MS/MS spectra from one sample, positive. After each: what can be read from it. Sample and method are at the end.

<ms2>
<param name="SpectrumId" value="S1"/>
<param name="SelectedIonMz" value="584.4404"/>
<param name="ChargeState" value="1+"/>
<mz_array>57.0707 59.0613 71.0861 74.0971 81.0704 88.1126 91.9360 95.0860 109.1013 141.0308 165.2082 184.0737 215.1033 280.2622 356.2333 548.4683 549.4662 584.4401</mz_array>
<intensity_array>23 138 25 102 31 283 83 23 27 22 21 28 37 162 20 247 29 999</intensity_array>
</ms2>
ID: Mass differences fit HCl to 548.4683. Fragments with one fitting formula: 109.1013 C8H13+, 95.0860 C7H11+, 88.1126 C5H14N+, 81.0704 C6H9+, 74.0971 C4H12N+, 71.0861 C5H11+, 59.0613 C2H7N2+, 57.0707 C4H9+. tR 371 s.

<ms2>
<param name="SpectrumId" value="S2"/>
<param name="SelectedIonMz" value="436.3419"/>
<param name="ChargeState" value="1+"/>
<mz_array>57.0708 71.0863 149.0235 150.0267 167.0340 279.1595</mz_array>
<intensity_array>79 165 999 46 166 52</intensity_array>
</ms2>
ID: Ion C26H46NO4+, likely [M+NH4]+ of C26H42O4; structure open. Class: Benzene and substituted derivatives. tR 396 s.
Ranked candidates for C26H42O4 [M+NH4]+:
Dinonyl phthalate, CCCCCCCCCOC(=O)c1ccccc1C(=O)OCCCCCCCCC, p=0.11
Octyl decyl phthalate, CCCCCCCCCCOC(=O)c1ccccc1C(=O)OCCCCCCCC, p=0.05
1-O-heptyl 2-O-undecyl benzene-1,2-dicarboxylate, CCCCCCCCCCCOC(=O)c1ccccc1C(=O)OCCCCCCC, p=0.04
bis(2-ethylheptyl) benzene-1,2-dicarboxylate, CCCCCC(CC)COC(=O)c1ccccc1C(=O)OCC(CC)CCCCC, p=0.03
something else, p=0.77
Fragment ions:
279.1595 = C16H23O4+ (C10H23N lost)
167.0340 = C8H7O4+
149.0235 = C8H5O3+
71.0863 = C5H11+
57.0708 = C4H9+

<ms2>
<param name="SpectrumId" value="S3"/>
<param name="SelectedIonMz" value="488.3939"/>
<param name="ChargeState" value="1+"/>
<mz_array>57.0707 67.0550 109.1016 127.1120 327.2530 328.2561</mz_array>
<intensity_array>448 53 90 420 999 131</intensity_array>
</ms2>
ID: Best ion formula, uncertain: C27H54NO6+. tR 384 s.
Fragment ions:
327.2530 = C19H35O4+ (C8H19NO2 lost)
127.1120 = C8H15O+
109.1016 = C8H13+
67.0550 = C5H7+
57.0707 = C4H9+

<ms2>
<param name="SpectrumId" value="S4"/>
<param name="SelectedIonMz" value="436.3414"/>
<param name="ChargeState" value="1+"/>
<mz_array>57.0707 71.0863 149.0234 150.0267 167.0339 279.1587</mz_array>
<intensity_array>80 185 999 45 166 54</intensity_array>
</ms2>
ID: Ion C26H46NO4+, likely [M+NH4]+ of C26H42O4; structure open. Class: Benzene and substituted derivatives. tR 407 s.
Ranked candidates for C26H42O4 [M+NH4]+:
Dinonyl phthalate, CCCCCCCCCOC(=O)c1ccccc1C(=O)OCCCCCCCCC, p=0.11
Octyl decyl phthalate, CCCCCCCCCCOC(=O)c1ccccc1C(=O)OCCCCCCCC, p=0.05
1-O-heptyl 2-O-undecyl benzene-1,2-dicarboxylate, CCCCCCCCCCCOC(=O)c1ccccc1C(=O)OCCCCCCC, p=0.04
bis(2-ethylheptyl) benzene-1,2-dicarboxylate, CCCCCC(CC)COC(=O)c1ccccc1C(=O)OCC(CC)CCCCC, p=0.03
something else, p=0.77
Fragment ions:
279.1587 = C16H23O4+ (C10H23N lost)
167.0339 = C8H7O4+
149.0234 = C8H5O3+
71.0863 = C5H11+
57.0707 = C4H9+

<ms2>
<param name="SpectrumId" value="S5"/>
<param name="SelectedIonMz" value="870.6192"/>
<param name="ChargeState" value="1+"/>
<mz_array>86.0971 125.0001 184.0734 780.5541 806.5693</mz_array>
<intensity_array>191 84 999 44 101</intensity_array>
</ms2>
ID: Probably PC 40:4;O2, C48H88NO10P, as [M+H]+. tR 361 s.
Fragment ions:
806.5693 = C46H81NO8P+ (C2H8O2 lost)
780.5541 = C44H79NO8P+ (C4H10O2 lost)
125.0001 = C2H6O4P+
86.0971 = C5H12N+

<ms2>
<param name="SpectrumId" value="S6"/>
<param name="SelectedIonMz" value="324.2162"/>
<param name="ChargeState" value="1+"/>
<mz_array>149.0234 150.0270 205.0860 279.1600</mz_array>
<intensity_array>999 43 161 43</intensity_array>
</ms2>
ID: Tentatively 2-O-(3-methylbutyl) 1-O-pentyl benzene-1,2-dicarboxylate, CCCCCOC(=O)c1ccccc1C(=O)OCCC(C)C or a related isomer (C18H26O4, [M+NH4]+). Class: Benzene and substituted derivatives. tR 391 s.
Fragment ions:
279.1600 = C16H23O4+ (C2H7N lost)
149.0234 = C8H5O3+ (C10H25NO lost)

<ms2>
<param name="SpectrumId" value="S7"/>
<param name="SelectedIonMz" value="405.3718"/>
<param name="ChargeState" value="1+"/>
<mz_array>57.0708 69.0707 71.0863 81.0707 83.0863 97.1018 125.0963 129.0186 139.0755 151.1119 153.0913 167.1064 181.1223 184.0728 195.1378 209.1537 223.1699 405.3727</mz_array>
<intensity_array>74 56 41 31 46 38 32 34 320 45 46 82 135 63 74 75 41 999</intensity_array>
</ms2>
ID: Candidate ion formulas, none certain: C27H49O2+ (score 0.81, explains 91%). Under C27H49O2+: fragments: 223.1699 C14H23O2+, 209.1537 C13H21O2+, 195.1378 C12H19O2+, 181.1223 C11H17O2+, 167.1064 C10H15O2+, 153.0913 C9H13O2+, 151.1119 C10H15O+, 139.0755 C8H11O2+, 125.0963 C8H13O+, 97.1018 C7H13+, 83.0863 C6H11+, 81.0707 C6H9+, 71.0863 C5H11+, 69.0707 C5H9+, 57.0708 C4H9+. tR 388 s.

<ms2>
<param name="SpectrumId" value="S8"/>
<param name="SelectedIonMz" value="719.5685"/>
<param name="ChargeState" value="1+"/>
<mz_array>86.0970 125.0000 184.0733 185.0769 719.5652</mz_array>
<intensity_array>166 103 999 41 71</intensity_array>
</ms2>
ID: Ion C39H80N2O7P+, likely [M+H]+ of C39H79N2O7P; structure open. tR 384 s.
Fragment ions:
719.5652 = C39H80N2O7P+ precursor
125.0000 = C2H6O4P+
86.0970 = C5H12N+

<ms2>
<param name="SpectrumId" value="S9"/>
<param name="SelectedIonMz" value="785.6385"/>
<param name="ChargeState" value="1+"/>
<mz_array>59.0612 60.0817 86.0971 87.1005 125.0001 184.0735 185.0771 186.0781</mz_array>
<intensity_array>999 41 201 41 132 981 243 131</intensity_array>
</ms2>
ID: Fragments with one fitting formula: 86.0971 C5H12N+, 59.0612 C2H7N2+. tR 397 s.

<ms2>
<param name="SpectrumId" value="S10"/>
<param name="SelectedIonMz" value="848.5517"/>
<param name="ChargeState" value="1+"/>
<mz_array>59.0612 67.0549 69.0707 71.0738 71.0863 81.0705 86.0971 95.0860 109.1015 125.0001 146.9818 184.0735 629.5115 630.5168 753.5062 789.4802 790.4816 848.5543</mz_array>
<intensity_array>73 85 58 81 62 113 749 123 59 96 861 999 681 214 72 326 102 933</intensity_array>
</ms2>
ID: Mass differences fit C3H9N to 789.4802. Fragments with one fitting formula: 109.1015 C8H13+, 95.0860 C7H11+, 86.0971 C5H12N+, 81.0705 C6H9+, 71.0863 C5H11+, 69.0707 C5H9+, 67.0549 C5H7+, 59.0612 C2H7N2+. tR 401 s.

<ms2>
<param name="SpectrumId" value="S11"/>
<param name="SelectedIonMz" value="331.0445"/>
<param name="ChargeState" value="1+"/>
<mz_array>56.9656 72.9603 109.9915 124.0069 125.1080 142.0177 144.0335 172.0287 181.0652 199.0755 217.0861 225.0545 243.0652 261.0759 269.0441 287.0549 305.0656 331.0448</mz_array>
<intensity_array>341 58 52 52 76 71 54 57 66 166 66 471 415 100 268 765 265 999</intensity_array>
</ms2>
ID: Mass differences fit CO2 to 287.0549. Fragments with one fitting formula: 125.1080 C7H13N2+. tR 369 s.

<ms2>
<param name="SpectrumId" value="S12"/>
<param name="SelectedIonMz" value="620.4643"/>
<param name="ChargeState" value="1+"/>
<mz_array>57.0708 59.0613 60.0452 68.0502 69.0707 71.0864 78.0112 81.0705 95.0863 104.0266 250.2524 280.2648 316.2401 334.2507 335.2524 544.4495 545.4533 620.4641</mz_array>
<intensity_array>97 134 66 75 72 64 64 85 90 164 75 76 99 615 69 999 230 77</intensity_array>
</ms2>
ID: Candidate ion formulas, none certain: C35H62N3O6+ (score 0.35, explains 92%). Fragments with one fitting formula: 95.0863 C7H11+, 81.0705 C6H9+, 71.0864 C5H11+, 69.0707 C5H9+, 68.0502 C4H6N+, 60.0452 C2H6NO+, 59.0613 C2H7N2+, 57.0708 C4H9+. tR 392 s.

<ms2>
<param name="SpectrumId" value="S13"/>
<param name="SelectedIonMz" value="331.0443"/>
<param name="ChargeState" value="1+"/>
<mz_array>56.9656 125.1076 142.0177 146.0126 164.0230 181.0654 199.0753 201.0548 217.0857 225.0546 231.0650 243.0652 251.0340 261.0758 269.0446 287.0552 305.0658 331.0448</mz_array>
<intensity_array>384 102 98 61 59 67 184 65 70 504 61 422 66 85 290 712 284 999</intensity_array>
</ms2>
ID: Mass differences fit CO2 to 287.0552. Fragments with one fitting formula: 125.1076 C7H13N2+. tR 359 s.

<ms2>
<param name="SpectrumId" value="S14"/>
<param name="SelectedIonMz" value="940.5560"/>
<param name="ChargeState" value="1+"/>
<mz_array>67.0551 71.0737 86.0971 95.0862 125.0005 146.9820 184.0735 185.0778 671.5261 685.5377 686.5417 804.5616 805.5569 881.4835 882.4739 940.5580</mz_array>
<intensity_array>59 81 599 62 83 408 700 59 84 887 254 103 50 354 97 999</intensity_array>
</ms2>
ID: Mass differences fit C3H9N to 881.4835. Fragments with one fitting formula: 95.0862 C7H11+, 86.0971 C5H12N+, 67.0551 C5H7+. tR 395 s.

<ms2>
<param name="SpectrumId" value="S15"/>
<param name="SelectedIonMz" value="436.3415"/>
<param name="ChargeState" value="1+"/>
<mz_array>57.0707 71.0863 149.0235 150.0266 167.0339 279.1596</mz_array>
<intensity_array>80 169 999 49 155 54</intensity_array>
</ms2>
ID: Ion C26H46NO4+, likely [M+NH4]+ of C26H42O4; structure open. Class: Benzene and substituted derivatives. tR 386 s.
Ranked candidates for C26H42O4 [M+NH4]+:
Dinonyl phthalate, CCCCCCCCCOC(=O)c1ccccc1C(=O)OCCCCCCCCC, p=0.11
Octyl decyl phthalate, CCCCCCCCCCOC(=O)c1ccccc1C(=O)OCCCCCCCC, p=0.05
1-O-heptyl 2-O-undecyl benzene-1,2-dicarboxylate, CCCCCCCCCCCOC(=O)c1ccccc1C(=O)OCCCCCCC, p=0.04
bis(2-ethylheptyl) benzene-1,2-dicarboxylate, CCCCCC(CC)COC(=O)c1ccccc1C(=O)OCC(CC)CCCCC, p=0.03
something else, p=0.77
Fragment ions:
279.1596 = C16H23O4+ (C10H23N lost)
167.0339 = C8H7O4+
149.0235 = C8H5O3+
71.0863 = C5H11+
57.0707 = C4H9+

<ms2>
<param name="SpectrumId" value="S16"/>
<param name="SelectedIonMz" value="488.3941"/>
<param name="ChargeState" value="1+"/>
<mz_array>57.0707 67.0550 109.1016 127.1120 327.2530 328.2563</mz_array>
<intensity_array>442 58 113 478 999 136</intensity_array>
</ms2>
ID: Best ion formula, uncertain: C27H54NO6+. tR 405 s.
Fragment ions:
327.2530 = C19H35O4+ (C8H19NO2 lost)
127.1120 = C8H15O+
109.1016 = C8H13+
67.0550 = C5H7+
57.0707 = C4H9+

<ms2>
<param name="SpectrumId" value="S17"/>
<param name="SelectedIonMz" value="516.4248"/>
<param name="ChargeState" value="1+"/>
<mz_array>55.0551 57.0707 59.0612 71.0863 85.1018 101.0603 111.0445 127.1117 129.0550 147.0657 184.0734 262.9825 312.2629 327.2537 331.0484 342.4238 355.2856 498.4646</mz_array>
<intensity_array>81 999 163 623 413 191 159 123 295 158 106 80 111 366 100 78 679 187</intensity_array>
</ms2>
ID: Ion C29H58NO6+, likely [M+NH4]+ of C29H54O6; structure open. tR 363 s.
Fragment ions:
355.2856 = C21H39O4+ (C8H19NO2 lost)
327.2537 = C19H35O4+ (C10H23NO2 lost)
147.0657 = C6H11O4+
129.0550 = C6H9O3+
127.1117 = C8H15O+
111.0445 = C6H7O2+
101.0603 = C5H9O2+
85.1018 = C6H13+
71.0863 = C5H11+
57.0707 = C4H9+
55.0551 = C4H7+

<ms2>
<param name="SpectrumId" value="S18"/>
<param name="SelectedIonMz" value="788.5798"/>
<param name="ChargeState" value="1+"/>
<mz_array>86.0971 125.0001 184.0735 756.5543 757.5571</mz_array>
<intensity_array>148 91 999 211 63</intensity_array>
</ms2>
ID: Best ion formula, uncertain: C43H83NO9P+. tR 367 s.
Fragment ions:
756.5543 = C42H79NO8P+ (CH4O lost)
125.0001 = C2H6O4P+
86.0971 = C5H12N+

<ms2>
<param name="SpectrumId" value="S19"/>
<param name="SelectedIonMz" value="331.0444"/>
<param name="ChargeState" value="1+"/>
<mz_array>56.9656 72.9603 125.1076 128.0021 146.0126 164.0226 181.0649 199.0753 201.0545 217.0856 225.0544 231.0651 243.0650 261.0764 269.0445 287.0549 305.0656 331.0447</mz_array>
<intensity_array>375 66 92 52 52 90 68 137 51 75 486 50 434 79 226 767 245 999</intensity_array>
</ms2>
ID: Mass differences fit CO2 to 287.0549. Fragments with one fitting formula: 125.1076 C7H13N2+. tR 379 s.

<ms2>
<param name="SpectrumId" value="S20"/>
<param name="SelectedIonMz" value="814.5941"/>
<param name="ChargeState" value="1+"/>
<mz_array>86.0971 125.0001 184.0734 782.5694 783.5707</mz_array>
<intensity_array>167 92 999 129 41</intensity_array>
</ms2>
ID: Mass differences fit CH4O to 782.5694. Fragments with one fitting formula: 86.0971 C5H12N+. tR 367 s.

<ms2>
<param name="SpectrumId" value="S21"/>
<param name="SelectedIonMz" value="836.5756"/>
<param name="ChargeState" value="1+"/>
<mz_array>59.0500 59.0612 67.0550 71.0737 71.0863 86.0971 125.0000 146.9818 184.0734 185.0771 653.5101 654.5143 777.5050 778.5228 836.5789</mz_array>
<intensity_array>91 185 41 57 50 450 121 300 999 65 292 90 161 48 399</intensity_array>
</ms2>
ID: Best ion formula, uncertain: C45H84NNaO9P+. tR 384 s.
Fragment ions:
836.5789 = C45H84NNaO9P+ precursor
777.5050 = C42H75NaO9P+ (C3H9N lost)
146.9818 = C2H5NaO4P+
86.0971 = C5H12N+
71.0863 = C5H11+
67.0550 = C5H7+
59.0500 = C3H7O+

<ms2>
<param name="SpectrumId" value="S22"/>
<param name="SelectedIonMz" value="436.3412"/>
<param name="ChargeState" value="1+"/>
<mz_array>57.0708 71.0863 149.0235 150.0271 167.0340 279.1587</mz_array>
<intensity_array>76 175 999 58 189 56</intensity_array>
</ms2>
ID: Ion C26H46NO4+, likely [M+NH4]+ of C26H42O4; structure open. Class: Benzene and substituted derivatives. tR 366 s.
Ranked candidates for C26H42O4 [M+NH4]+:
Dinonyl phthalate, CCCCCCCCCOC(=O)c1ccccc1C(=O)OCCCCCCCCC, p=0.11
Octyl decyl phthalate, CCCCCCCCCCOC(=O)c1ccccc1C(=O)OCCCCCCCC, p=0.05
1-O-heptyl 2-O-undecyl benzene-1,2-dicarboxylate, CCCCCCCCCCCOC(=O)c1ccccc1C(=O)OCCCCCCC, p=0.04
bis(2-ethylheptyl) benzene-1,2-dicarboxylate, CCCCCC(CC)COC(=O)c1ccccc1C(=O)OCC(CC)CCCCC, p=0.03
something else, p=0.77
Fragment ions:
279.1587 = C16H23O4+ (C10H23N lost)
167.0340 = C8H7O4+
149.0235 = C8H5O3+
71.0863 = C5H11+
57.0708 = C4H9+

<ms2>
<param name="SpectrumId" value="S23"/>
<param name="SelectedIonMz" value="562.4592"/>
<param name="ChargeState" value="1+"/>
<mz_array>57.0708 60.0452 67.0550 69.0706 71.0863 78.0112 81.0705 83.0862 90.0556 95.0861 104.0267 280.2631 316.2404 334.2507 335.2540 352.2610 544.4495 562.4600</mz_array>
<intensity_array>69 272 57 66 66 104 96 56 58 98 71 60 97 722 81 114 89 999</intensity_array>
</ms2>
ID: Candidate ion formulas, none certain: C31H65NO5P+ (score 0.44, explains 95%); C33H60N3O4+ (score 0.08, explains 95%). Mass differences fit H2O to 544.4495. Fragments with one fitting formula: 95.0861 C7H11+, 90.0556 C3H8NO2+, 83.0862 C6H11+, 81.0705 C6H9+, 71.0863 C5H11+, 69.0706 C5H9+, 67.0550 C5H7+, 60.0452 C2H6NO+, 57.0708 C4H9+. tR 366 s.

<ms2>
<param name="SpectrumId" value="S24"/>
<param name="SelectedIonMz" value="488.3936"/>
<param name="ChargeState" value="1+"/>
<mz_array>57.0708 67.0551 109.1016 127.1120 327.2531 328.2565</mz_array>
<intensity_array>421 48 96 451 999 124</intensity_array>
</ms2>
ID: Best ion formula, uncertain: C27H54NO6+. tR 364 s.
Fragment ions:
327.2531 = C19H35O4+ (C8H19NO2 lost)
127.1120 = C8H15O+
109.1016 = C8H13+
67.0551 = C5H7+
57.0708 = C4H9+

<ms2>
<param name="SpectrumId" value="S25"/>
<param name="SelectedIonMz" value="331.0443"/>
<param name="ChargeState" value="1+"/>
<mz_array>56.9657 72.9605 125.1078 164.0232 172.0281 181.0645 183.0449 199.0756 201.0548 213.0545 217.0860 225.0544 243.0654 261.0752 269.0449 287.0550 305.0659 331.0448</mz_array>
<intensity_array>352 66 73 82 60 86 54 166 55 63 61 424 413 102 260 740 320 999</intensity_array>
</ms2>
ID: Mass differences fit CO2 to 287.0550. Fragments with one fitting formula: 125.1078 C7H13N2+. tR 399 s.

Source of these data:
Organism or sample type: Homo sapiens
Preparation in this study: Plasma lipids extracted with chloroform/methanol (2:1); Ultimate 3000 LC with X-select CSH C18 column, Q-Exactive in data-dependent mode, ESI+ and ESI-; pooled plasma QC.
Extract: chloroform/methanol (2:1)
Material: plasma
Title: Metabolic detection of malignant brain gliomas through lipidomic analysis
